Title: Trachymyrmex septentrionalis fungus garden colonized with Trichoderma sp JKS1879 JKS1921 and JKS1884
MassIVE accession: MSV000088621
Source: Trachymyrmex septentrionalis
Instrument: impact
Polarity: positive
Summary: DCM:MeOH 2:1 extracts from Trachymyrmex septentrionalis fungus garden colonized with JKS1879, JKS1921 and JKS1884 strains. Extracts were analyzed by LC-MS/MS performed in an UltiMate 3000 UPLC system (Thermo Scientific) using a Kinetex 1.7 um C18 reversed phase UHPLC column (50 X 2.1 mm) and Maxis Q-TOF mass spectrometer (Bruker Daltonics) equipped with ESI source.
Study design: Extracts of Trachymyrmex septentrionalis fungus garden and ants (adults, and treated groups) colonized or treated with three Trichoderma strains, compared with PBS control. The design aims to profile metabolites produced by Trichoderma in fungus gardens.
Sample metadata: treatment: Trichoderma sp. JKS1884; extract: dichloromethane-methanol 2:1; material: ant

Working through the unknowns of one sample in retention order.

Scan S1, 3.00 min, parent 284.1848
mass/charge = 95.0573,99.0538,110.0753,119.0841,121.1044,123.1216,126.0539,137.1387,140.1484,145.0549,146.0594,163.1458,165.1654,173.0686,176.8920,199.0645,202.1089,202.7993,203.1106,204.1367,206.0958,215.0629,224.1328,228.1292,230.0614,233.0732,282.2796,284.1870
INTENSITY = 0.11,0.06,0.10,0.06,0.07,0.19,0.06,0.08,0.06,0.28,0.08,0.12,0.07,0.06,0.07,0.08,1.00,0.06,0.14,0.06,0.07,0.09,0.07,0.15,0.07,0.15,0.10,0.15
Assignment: Ion formula probably C15H26NO4+.

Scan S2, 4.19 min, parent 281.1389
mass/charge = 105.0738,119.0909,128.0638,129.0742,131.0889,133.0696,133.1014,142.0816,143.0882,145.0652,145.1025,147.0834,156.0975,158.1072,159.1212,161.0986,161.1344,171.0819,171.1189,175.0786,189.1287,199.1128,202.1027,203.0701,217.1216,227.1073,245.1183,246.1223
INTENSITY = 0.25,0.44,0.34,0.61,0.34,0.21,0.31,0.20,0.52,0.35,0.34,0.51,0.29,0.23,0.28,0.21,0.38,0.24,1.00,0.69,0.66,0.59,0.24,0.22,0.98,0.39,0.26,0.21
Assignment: The ion is C15H21O5+. A better scan would help confirm this.

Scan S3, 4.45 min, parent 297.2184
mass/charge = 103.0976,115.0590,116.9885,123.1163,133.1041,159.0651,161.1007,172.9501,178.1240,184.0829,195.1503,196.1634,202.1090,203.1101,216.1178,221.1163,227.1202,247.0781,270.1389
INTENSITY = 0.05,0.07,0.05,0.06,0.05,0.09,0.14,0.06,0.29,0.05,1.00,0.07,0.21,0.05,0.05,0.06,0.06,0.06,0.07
ann = -,-,-,C9H15+ (C7H14N2O3 lost),-,-,-,-,C11H16NO+ (C5H13NO2 lost),-,C11H19N2O+ (C5H10O2 lost),-,-,-,-,-,-,-,-
Assignment: Likely formula C16H28N2O3 ([M+H]+, ion C16H29N2O3+). A better scan would help confirm this.

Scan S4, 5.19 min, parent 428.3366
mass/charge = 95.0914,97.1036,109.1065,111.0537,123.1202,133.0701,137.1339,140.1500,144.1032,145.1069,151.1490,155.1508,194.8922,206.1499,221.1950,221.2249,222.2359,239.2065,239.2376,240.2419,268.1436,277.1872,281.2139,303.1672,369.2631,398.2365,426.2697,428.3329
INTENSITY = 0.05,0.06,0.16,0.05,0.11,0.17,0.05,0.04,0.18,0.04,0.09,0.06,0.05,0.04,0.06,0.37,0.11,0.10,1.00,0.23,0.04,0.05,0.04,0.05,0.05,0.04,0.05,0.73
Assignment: By mass alone: 151.1490 C11H19+, 137.1339 C10H17+.

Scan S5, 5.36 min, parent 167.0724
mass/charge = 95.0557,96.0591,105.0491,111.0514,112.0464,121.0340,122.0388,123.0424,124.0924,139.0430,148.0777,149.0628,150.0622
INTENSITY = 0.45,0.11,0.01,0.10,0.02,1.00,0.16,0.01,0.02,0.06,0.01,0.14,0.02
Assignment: Ion formula probably C6H15O3S+. This ion alone may not settle the call. Much of the strong signal is not assigned to this ion.

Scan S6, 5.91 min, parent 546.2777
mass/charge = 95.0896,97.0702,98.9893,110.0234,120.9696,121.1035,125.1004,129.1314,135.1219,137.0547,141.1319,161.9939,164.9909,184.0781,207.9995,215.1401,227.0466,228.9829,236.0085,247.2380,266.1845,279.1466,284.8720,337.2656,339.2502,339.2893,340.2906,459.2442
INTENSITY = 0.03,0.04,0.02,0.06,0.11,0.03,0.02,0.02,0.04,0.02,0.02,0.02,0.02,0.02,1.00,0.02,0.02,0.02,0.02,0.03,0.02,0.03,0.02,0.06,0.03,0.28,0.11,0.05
ann = -,-,-,C5H4NO2+,C2H2O4P+,-,-,-,-,-,-,-,-,-,C3H8NNaO6P+,-,-,-,-,-,-,-,-,-,-,-,-,-
Assignment: Likely formula C24H46NO9P ([M+Na]+, ion C24H46NNaO9P+). Class: Glycerophospholipids.

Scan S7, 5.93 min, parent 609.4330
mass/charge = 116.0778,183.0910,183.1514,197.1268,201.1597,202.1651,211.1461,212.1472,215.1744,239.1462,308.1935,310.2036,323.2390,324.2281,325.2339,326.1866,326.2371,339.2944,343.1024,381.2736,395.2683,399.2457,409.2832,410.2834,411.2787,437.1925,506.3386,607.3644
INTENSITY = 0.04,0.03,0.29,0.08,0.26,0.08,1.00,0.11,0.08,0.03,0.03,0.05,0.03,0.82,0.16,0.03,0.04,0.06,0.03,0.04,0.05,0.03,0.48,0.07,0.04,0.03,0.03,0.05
ann = -,-,C10H19N2O+,C5H17N4O4+,-,-,C11H19N2O2+,-,-,-,-,-,-,-,-,-,-,-,-,C16H37N4O6+,C20H35N4O4+,-,C21H37N4O4+,-,-,-,-,-
Assignment: Likely formula C31H56N6O6 ([M+H]+, ion C31H57N6O6+).
Structure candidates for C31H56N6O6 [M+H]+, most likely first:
- CCC(C)C(NC(=O)C1CCCN1)C(=O)NC(CC(C)C)C(=O)NC(C)(C)C(=O)N1CCCC1C(=O)NC(CO)C(C)C (0.12)
- something else (0.88)

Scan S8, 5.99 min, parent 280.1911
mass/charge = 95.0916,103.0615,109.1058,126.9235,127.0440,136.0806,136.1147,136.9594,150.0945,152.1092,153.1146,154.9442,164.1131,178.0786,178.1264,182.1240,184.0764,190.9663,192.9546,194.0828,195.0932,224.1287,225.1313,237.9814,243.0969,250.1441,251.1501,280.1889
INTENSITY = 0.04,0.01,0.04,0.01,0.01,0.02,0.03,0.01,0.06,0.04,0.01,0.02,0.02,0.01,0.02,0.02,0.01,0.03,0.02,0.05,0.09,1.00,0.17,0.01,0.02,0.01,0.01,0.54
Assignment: Losses from the precursor: C4H8 to 224.1287. Tentative formulas, best first: C16H26NO3+ (30% of fragment height). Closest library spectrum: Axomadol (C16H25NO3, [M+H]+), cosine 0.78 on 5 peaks; too weak to name it.

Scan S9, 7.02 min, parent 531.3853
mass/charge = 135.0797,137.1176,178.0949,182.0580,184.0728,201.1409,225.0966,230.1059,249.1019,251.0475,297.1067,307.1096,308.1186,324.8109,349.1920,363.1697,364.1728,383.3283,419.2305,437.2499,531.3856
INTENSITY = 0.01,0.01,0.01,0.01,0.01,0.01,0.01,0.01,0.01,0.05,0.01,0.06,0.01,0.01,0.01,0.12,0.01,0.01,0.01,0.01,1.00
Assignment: The ion is C27H56NaO8+. This ion alone may not settle the call.

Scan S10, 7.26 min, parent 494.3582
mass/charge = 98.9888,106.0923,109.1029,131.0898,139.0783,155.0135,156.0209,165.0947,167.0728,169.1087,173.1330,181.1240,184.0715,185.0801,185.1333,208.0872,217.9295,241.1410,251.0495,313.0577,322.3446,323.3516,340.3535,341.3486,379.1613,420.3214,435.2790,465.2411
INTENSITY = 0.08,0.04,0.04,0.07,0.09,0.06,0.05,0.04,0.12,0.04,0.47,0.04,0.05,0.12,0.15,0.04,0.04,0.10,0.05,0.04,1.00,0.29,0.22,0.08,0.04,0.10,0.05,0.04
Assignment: Ion formula probably C25H53NO6P+.

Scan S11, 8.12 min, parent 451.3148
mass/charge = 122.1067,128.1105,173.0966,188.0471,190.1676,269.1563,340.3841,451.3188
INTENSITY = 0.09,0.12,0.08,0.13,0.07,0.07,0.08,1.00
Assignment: The ion is C28H44NaO3+. This ion alone may not settle the call.

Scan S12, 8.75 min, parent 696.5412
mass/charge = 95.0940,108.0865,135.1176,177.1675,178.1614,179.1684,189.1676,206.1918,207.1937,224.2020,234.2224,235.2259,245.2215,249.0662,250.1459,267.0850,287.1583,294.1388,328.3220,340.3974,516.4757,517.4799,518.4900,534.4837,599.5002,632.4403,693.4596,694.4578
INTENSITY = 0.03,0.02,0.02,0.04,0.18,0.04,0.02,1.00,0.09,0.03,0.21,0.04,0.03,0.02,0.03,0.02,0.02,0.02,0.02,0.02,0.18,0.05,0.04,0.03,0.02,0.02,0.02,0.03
ann = -,-,-,-,C12H20N+,-,-,C14H24N+,-,-,C16H28N+,-,-,-,-,-,-,-,-,-,-,-,-,-,-,-,-,-
Assignment: Tentatively the lipid HexCer 34:3;O2 (C40H73NO8, [M+H]+).

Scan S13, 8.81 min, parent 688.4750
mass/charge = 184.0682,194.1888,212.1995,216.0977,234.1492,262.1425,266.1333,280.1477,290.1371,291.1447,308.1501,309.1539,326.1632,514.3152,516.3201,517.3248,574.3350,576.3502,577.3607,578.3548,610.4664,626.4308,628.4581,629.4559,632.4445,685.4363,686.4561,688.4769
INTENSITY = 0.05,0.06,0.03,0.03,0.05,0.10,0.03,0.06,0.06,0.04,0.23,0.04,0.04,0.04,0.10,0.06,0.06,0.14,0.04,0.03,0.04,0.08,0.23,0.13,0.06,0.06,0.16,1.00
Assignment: Losses from the precursor: C2H4O2 to 628.4581.

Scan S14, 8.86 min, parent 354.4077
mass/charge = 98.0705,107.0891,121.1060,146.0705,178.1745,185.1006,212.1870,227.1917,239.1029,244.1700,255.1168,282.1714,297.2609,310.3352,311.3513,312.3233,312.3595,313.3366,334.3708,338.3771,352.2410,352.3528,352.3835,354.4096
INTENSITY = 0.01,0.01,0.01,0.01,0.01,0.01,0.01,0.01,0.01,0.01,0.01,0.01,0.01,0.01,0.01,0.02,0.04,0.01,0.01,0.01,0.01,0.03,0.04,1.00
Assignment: Ion formula probably C24H52N+. A better scan would help confirm this.

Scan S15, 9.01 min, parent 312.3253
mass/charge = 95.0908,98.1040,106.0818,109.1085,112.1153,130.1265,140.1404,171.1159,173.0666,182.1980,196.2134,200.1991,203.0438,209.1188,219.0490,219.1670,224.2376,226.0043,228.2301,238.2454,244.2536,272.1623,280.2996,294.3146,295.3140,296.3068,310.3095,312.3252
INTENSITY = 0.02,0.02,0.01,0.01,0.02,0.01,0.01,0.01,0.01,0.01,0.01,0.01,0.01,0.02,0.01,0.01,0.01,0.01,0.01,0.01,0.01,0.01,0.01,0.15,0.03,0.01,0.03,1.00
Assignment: The ion is C20H42NO+.

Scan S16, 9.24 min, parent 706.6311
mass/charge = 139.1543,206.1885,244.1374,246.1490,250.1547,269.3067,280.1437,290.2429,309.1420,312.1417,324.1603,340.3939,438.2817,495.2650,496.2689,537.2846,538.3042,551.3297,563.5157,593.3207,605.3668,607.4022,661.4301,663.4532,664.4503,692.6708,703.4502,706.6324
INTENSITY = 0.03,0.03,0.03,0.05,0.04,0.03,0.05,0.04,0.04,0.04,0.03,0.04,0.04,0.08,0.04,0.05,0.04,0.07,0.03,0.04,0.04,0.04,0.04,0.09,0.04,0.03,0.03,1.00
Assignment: The ion is C42H85NNaO5+. This ion alone may not settle the call.

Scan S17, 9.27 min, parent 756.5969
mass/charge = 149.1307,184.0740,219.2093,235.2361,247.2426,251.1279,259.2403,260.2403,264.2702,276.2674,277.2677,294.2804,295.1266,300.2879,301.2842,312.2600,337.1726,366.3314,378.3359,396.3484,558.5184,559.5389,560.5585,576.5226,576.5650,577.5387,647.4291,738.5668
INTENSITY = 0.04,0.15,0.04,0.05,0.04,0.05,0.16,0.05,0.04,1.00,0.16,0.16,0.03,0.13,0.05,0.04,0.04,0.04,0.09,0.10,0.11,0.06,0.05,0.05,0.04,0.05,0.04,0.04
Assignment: The ion is C43H82NO9+.

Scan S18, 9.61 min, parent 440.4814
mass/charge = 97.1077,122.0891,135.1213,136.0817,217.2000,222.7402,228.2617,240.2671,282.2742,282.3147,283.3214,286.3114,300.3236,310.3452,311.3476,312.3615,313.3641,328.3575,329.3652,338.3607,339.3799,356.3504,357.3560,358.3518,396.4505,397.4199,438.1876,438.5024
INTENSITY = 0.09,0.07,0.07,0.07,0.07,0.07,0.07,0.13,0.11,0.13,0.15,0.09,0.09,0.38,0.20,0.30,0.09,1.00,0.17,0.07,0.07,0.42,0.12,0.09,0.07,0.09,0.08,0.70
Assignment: Ion formula probably C29H62NO+.

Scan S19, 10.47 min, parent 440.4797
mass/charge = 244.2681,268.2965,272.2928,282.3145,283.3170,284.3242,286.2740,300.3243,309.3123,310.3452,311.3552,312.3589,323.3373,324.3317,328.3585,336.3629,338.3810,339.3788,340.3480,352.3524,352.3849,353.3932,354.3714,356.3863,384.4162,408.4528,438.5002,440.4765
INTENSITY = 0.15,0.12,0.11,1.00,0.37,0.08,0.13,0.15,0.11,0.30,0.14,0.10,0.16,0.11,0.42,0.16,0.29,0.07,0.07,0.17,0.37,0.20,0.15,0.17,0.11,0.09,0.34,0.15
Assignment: The ion is C29H62NO+. A better scan would help confirm this.

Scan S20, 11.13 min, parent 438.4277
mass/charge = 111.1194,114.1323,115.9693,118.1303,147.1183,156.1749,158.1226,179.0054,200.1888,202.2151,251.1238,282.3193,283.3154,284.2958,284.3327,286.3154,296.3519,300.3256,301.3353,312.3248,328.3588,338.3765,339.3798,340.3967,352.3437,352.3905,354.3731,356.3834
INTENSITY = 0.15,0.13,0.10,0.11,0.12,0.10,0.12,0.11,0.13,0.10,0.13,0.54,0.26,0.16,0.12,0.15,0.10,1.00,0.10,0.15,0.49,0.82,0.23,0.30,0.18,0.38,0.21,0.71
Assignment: By mass alone: 156.1749 C10H22N+, 147.1183 C11H15+.
